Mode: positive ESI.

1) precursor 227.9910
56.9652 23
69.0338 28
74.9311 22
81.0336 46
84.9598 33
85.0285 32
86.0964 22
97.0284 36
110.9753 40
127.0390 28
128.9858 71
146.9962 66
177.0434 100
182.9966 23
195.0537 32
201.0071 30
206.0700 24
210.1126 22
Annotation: Formula: undetermined. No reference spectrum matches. Elutes at 2.2 min.

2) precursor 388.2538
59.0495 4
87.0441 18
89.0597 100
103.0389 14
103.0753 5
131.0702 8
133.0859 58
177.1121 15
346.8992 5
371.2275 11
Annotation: Likely Octaethylene glycol, OCCOCCOCCOCCOCCOCCOCCOCCO (C16H34O9, [M+NH4]+). Class: Organooxygen compounds. (p = 0.87). Elutes at 2.3 min.
Candidates for C16H34O9 [M+NH4]+, with the chance of each: Octaethylene glycol, OCCOCCOCCOCCOCCOCCOCCOCCO, p=87%; not listed, p=13%
Peak formulas, by exact mass: 59.0495 C3H7O+; 87.0441 C4H7O2+; 89.0597 C4H9O2+ from *CCOCCO; 103.0389 C4H7O3+; 103.0753 C5H11O2+; 131.0702 C6H11O3+; 177.1121 C8H17O4+ from *CCOCCOCCOCCO; 371.2275 C16H35O9+

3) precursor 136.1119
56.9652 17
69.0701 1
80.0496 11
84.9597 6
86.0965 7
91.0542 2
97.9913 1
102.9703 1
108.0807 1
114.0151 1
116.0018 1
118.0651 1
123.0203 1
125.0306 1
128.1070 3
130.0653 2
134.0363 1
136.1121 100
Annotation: Ion formula probably C9H14N+. Possibly formed in the source. Elutes at 2.2 min.

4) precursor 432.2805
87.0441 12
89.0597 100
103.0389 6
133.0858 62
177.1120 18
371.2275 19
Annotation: Likely Nonaethylene glycol, OCCOCCOCCOCCOCCOCCOCCOCCOCCO (C18H38O10, [M+NH4]+). Class: Organooxygen compounds. (p = 0.87). Elutes at 2.3 min.
Candidates for C18H38O10 [M+NH4]+, with the chance of each: Nonaethylene glycol, OCCOCCOCCOCCOCCOCCOCCOCCOCCO, p=87%; not listed, p=13%
Peak formulas, by exact mass: 87.0441 C4H7O2+; 89.0597 C4H9O2+ from *CCOCCO; 103.0389 C4H7O3+; 177.1120 C8H17O4+ from *CCOCCOCCOCCO; 371.2275 C16H35O9+ from *OCCOCCOCCOCCOCCOCCOCCOCCO

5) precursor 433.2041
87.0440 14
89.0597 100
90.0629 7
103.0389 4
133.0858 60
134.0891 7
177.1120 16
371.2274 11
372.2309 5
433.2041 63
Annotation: Ion formula probably C18H34NaO10+. This ion alone may not settle the call. (p = 0.68). Elutes at 2.3 min.
Peak formulas, by exact mass: 87.0440 C4H7O2+; 89.0597 C4H9O2+; 103.0389 C4H7O3+; 177.1120 C8H17O4+; 433.2041 C18H34NaO10+ (precursor)

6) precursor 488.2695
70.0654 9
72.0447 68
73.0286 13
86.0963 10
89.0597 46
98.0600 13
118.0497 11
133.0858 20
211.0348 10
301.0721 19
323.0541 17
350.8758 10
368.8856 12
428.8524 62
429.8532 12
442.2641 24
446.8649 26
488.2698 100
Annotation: Losses from the precursor: CH2O2 to 442.2641. Low-mass fragments fit 118.0497 C4H8NO3+, 98.0600 C5H8NO+, 89.0597 C4H9O2+, 86.0963 C5H12N+, 73.0286 C3H5O2+, 72.0447 C3H6NO+, 70.0654 C4H8N+. Formula: undetermined. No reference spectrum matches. Elutes at 2.2 min.

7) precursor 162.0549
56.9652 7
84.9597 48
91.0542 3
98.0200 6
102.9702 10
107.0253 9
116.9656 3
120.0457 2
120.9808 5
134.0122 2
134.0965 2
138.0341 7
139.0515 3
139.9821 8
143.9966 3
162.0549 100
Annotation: Ion formula probably C9H8NO2+. A better scan would help confirm this. Elutes at 2.3 min.

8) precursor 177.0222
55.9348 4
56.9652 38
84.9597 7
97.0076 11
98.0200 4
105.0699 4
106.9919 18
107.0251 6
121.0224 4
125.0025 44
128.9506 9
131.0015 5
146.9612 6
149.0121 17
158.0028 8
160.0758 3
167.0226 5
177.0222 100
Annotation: Probably not a sample metabolite as such: calcium adduct ion, CaC8H9O2+. (p = 0.59). Elutes at 2.3 min.

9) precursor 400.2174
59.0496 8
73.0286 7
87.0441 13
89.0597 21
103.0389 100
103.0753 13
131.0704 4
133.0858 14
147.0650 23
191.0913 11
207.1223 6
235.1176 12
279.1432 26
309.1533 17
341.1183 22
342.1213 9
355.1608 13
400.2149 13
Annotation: C16H34NO10+; most likely C16H30O10 as [M+NH4]+. No structure assigned. Class: Carboxylic acids and derivatives. (p = 0.90). Elutes at 2.2 min.
Candidates for C16H30O10 [M+NH4]+, with the chance of each: COC(=O)CCOCCOCCOCCOCCOCCOCC(=O)O, p=14%; CCOC(=O)COCCOCCOCCOCCOCCOCC(=O)O (in silico), p=11%; not listed, p=75%
Peak formulas, by exact mass: 59.0496 C3H7O+; 73.0286 C3H5O2+; 87.0441 C4H7O2+; 89.0597 C4H9O2+; 103.0389 C4H7O3+; 103.0753 C5H11O2+; 131.0704 C6H11O3+; 147.0650 C6H11O4+; 191.0913 C8H15O5+; 207.1223 C9H19O5+; 235.1176 C10H19O6+; 279.1432 C12H23O7+; 309.1533 C13H25O8+; 355.1608 C14H27O10+; 400.2149 C16H34NO10+ (precursor)

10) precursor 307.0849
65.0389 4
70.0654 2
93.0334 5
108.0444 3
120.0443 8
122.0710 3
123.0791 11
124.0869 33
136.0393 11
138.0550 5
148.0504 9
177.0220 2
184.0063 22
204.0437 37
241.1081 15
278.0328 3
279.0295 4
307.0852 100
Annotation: Likely Cc1cc(C)nc(NS(=O)(=O)c2ccc(NC=O)cc2)n1 (C13H14N4O3S, [M+H]+). Class: Benzene and substituted derivatives. (p = 0.73). Elutes at 2.3 min.
Candidates for C13H14N4O3S [M+H]+, with the chance of each: Cc1cc(C)nc(NS(=O)(=O)c2ccc(NC=O)cc2)n1, p=73%; not listed, p=27%
Peak formulas, by exact mass: 65.0389 C5H5+; 70.0654 C4H8N+; 93.0334 C6H5O+; 108.0444 C6H6NO+; 120.0443 C7H6NO+ from *c1ccc(NC=O)cc1; 122.0710 C6H8N3+ from *Nc1nc(C)cc(C)n1; 123.0791 C6H9N3+•; 124.0869 C6H10N3+ from *Nc1nc(C)cc(C)n1; 136.0393 C7H6NO2+; 138.0550 C7H8NO2+; 148.0504 C7H6N3O+; 177.0220 C7H5N4S+; 184.0063 C7H6NO3S+ from *S(=O)(=O)c1ccc(NC=O)cc1; 204.0437 C6H10N3O3S+; 241.1081 C13H13N4O+; 307.0852 C13H15N4O3S+ (precursor)

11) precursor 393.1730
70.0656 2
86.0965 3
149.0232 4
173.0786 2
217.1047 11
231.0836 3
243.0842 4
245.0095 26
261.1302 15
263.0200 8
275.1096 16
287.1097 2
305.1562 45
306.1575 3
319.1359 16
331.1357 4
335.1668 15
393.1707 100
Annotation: Ion formula probably C15H30NaO10+. (p = 0.63). Elutes at 2.3 min.
Peak formulas, by exact mass: 149.0232 C8H5O3+; 173.0786 C6H14NaO4+; 217.1047 C8H18NaO5+; 231.0836 C8H16NaO6+; 243.0842 C9H16NaO6+; 261.1302 C10H22NaO6+; 275.1096 C10H20NaO7+; 287.1097 C11H20NaO7+; 305.1562 C12H26NaO7+; 319.1359 C12H24NaO8+; 331.1357 C13H24NaO8+; 335.1668 C13H28NaO8+; 393.1707 C15H30NaO10+ (precursor)

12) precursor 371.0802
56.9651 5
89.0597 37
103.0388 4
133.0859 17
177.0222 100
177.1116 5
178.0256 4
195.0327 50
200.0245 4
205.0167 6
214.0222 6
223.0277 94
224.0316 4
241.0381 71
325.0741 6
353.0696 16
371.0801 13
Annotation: Likely metal adduct ion. A better scan would help confirm this. (p = 0.77). Elutes at 2.3 min.

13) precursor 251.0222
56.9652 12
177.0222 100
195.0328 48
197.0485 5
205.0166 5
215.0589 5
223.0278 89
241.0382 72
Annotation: Probably not a sample metabolite as such: calcium adduct ion, CaC10H11O5+. (p = 0.95). Elutes at 2.2 min.

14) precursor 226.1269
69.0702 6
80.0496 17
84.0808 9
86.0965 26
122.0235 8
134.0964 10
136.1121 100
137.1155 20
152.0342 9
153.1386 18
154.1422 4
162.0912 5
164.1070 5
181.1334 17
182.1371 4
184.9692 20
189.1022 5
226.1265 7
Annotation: Low-mass fragments fit 136.1121 C9H14N+, 134.0964 C9H12N+, 86.0965 C5H12N+, 84.0808 C5H10N+, 80.0496 C5H6N+, 69.0702 C5H9+. Formula: undetermined. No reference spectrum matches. Elutes at 2.3 min.

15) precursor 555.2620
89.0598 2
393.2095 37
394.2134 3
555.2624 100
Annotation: C22H44NaO14+; most likely C22H44O14 as [M+Na]+. No structure assigned. (p = 0.78). Elutes at 2.2 min.
Candidates for C22H44O14 [M+Na]+, with the chance of each: OCCOCCOCCOCCOCCOCCOCCOCCOC1OC(CO)C(O)C(O)C1O (in silico), p=18%; not listed, p=82%
Peak formulas, by exact mass: 89.0598 C4H9O2+; 393.2095 C16H34NaO9+; 555.2624 C22H44NaO14+ (precursor)

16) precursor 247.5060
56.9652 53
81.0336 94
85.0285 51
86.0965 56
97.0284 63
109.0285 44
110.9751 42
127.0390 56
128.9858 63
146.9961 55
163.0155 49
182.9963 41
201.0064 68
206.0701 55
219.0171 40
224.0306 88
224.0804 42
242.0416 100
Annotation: Formula: undetermined. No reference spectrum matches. Elutes at 2.2 min.

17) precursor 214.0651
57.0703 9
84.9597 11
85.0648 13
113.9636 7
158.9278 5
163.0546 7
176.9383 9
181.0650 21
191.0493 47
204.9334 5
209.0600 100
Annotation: Probably not a sample metabolite as such: calcium adduct ion, CaC10H12N3+. (p = 0.71). Elutes at 2.2 min.

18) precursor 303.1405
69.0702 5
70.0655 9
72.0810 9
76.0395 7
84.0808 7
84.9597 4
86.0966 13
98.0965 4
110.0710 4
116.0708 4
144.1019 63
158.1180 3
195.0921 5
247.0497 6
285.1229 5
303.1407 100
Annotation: Low-mass fragments fit 110.0710 C5H8N3+, 98.0965 C6H12N+, 86.0966 C5H12N+, 84.0808 C5H10N+, 76.0395 C2H6NO2+, 72.0810 C4H10N+, 70.0655 C4H8N+, 69.0702 C5H9+. Ranked ion formulas (unconfirmed): C10H19N6O5+ (score 0.12, explains 76%). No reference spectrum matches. Elutes at 2.4 min.

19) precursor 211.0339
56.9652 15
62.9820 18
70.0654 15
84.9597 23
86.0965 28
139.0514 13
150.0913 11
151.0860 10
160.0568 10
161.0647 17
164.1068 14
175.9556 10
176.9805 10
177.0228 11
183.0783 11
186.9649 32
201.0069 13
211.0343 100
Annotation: Formula: undetermined. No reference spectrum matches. Elutes at 2.3 min.

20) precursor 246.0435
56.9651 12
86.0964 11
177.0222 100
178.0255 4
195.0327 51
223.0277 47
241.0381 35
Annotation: Probably not a sample metabolite as such: calcium adduct ion, CaC11H12NO3+. (p = 0.63). Elutes at 2.3 min.

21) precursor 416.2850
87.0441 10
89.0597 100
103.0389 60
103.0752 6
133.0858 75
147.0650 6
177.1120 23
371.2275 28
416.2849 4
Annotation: C18H42NO9+; most likely C18H38O9 as [M+NH4]+. No structure assigned. Class: Organooxygen compounds. (p = 0.76). Elutes at 2.3 min.
Peak formulas, by exact mass: 87.0441 C4H7O2+; 89.0597 C4H9O2+; 103.0389 C4H7O3+; 103.0752 C5H11O2+; 147.0650 C6H11O4+; 177.1120 C8H17O4+; 371.2275 C16H35O9+; 416.2849 C18H42NO9+ (precursor)

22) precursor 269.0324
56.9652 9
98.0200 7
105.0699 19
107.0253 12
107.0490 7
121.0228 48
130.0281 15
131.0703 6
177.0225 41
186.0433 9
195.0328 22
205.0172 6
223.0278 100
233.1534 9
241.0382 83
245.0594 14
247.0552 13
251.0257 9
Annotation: Ion formula probably C11H10ClN2O4+. Elutes at 2.3 min.

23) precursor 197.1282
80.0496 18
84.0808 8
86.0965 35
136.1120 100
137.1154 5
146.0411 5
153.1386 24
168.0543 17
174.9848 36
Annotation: Ion formula probably C10H17N2O2+. (p = 0.71). Elutes at 2.2 min.
Peak formulas, by exact mass: 80.0496 C5H6N+; 84.0808 C5H10N+; 86.0965 C5H12N+; 136.1120 C9H14N+; 153.1386 C9H17N2+

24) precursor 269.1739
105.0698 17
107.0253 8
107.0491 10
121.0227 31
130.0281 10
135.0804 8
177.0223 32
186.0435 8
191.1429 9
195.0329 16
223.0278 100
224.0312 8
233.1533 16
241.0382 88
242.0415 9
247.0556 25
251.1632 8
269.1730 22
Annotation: Ion formula C15H25O4+; adduct and structure open. A better scan would help confirm this. Much of the strong signal is not assigned to this ion. Elutes at 2.3 min.

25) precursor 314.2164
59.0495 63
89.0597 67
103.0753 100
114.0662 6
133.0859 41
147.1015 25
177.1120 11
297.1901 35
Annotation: Likely hexaethylene glycol monomethyl ether, COCCOCCOCCOCCOCCOCCO (C13H28O7, [M+NH4]+). Class: Organooxygen compounds. (p = 0.78). Elutes at 2.3 min.
Candidates for C13H28O7 [M+NH4]+, with the chance of each: hexaethylene glycol monomethyl ether, COCCOCCOCCOCCOCCOCCO, p=78%; not listed, p=22%
Peak formulas, by exact mass: 59.0495 C3H7O+; 89.0597 C4H9O2+; 103.0753 C5H11O2+ from *CCOCCOC; 147.1015 C7H15O3+ from *CCOCCOCCOC; 297.1901 C13H29O7+

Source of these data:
Organism or sample type: Homo sapiens
Instrument: Q Exactive
Study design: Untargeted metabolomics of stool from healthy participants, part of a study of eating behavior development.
Material: stool
Clinical group: healthy
Extract: ethanol-water (9:1)
Method: C18 RP-UHPLC, Q Exactive, positive mode
Project: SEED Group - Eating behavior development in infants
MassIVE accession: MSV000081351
